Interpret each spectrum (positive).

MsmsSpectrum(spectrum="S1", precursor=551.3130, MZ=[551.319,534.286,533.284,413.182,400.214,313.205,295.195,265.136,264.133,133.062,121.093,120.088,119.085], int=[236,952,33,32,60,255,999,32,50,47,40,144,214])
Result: Losses from the precursor: NH3 to 534.286. Fragments with one fitting formula: 119.085 C9H11+. Retention 2.2 min.

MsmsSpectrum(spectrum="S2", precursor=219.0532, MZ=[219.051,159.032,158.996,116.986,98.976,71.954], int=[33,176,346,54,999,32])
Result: Likely metal adduct ion. Retention 4.4 min.

MsmsSpectrum(spectrum="S3", precursor=822.5574, MZ=[822.561,804.552,184.073], int=[678,999,265], ion=["C46H81NO9P+ (precursor)","C46H79NO8P+","C5H15NO4P+"])
Result: Tentatively the lipid PC 38:6;O (C46H80NO9P, [M+H]+). This scan alone may not settle the call. Retention 4.4 min.

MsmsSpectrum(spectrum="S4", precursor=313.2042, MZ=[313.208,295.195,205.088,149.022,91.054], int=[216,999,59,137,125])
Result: Losses from the precursor: H2O to 295.195. Fragments with one fitting formula: 91.054 C7H7+. Ranked ion formulas (unconfirmed): C16H30N2O2P+, score 0.31. Retention 2.2 min.

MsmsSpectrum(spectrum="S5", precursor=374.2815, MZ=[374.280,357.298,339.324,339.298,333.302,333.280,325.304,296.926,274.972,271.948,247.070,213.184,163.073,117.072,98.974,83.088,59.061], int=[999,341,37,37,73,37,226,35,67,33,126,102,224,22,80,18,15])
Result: Ion formula C22H41KNO+; adduct and structure open. This ion alone may not settle the call. Retention 3.9 min.

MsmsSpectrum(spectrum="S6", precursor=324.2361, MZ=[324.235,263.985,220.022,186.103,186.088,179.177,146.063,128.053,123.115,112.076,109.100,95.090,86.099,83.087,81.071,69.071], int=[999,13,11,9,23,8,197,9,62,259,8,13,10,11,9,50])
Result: Ranked ion formulas (unconfirmed): C19H34NOS+, score 0.42. Retention 3.5 min.

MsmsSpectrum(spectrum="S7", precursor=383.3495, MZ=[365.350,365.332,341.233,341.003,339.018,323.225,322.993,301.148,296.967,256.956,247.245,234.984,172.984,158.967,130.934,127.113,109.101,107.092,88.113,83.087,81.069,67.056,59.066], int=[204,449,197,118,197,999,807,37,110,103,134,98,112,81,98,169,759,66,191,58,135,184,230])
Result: Fragments with one fitting formula: 109.101 C8H13+, 88.113 C5H14N+. Retention 3.6 min.

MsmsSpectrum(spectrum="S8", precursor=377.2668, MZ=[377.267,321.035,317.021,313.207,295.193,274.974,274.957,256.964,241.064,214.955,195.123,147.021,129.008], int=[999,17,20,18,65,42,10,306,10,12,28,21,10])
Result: Ion formula C21H38NaO4+; adduct and structure open. This ion alone may not settle the call. Retention 2.3 min.

MsmsSpectrum(spectrum="S9", precursor=824.5764, MZ=[824.576,806.566,704.306,184.073], int=[761,999,56,304], ion=["C46H83NO9P+ (precursor)","C46H81NO8P+","","C5H15NO4P+"])
Result: Tentatively the lipid PC 38:5;O (C46H82NO9P, [M+H]+). Retention 4.7 min.

MsmsSpectrum(spectrum="S10", precursor=638.3386, MZ=[638.333,621.306,565.246,509.183,453.122,397.061,335.178,279.115,271.206,223.052,215.144], int=[125,999,382,358,143,33,132,100,83,77,34], ion=["C33H54NO7P2+ (precursor)","","C29H43O7P2+","C25H35O7P2+","C21H27O7P2+","","","","C19H27O+","C11H12O3P+",""])
Result: Ion formula probably C33H54NO7P2+. Retention 4.9 min.
Structure candidates for C33H50O7P2 [M+NH4]+, most likely first: CC(C)(C)c1ccc(OP2OCC3(CO2)COP(=O)(Oc2ccc(C(C)(C)C)cc2C(C)(C)C)OC3)c(C(C)(C)C)c1: 39%; none of these: 61%

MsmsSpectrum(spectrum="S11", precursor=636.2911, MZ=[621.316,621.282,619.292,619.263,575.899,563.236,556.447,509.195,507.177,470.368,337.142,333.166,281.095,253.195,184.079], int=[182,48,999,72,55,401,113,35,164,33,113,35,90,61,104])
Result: Ranked ion formulas (unconfirmed): C35H46N3O4S2+, score 0.11. Retention 4.9 min.

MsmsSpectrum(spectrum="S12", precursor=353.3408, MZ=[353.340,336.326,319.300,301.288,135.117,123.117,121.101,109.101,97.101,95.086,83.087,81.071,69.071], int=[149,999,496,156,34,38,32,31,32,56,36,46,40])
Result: Ion formula probably C23H45O2+. This spectrum alone may not be enough to confirm it. Much of the strong signal is not assigned to this ion. Retention 4.0 min.

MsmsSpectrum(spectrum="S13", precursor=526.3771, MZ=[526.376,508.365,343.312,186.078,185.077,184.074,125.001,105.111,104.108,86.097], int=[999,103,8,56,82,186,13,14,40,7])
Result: Ion formula probably C26H55NO7P+. The selected precursor is its M+2 isotope peak. Retention 2.5 min.

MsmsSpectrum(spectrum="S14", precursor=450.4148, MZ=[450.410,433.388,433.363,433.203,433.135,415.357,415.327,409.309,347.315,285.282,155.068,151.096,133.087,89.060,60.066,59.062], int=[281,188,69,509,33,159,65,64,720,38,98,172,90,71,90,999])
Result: C25H56NO5+; most likely C25H52O5 as [M+NH4]+. No structure assigned. Retention 3.8 min.

MsmsSpectrum(spectrum="S15", precursor=672.5259, MZ=[672.522,655.498,613.349,612.456,552.434,551.434,489.357,459.279,415.258,371.224,356.222,355.216,313.208,296.198,295.193,265.163,221.138,177.111,133.086,89.060], int=[999,27,10,32,102,18,11,230,13,8,7,12,13,43,52,11,10,40,60,21], ion=["C34H74NO11+ (precursor)","C34H71O11+","","","","","","C20H43O11+","","","","","","C17H28O4+•","C20H25NO+•","","C10H21O5+","C8H17O4+","C6H13O3+","C4H9O2+"])
Result: Ion formula probably C34H74NO11+. Likely class: Organooxygen compounds. Retention 2.3 min.

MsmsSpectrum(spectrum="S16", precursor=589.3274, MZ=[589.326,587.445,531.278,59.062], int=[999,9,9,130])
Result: Ion formula probably C35H45N2O6+. This ion alone may not settle the call. Retention 2.2 min.

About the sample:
Run type: pooled QC
Method: positive mode
Project: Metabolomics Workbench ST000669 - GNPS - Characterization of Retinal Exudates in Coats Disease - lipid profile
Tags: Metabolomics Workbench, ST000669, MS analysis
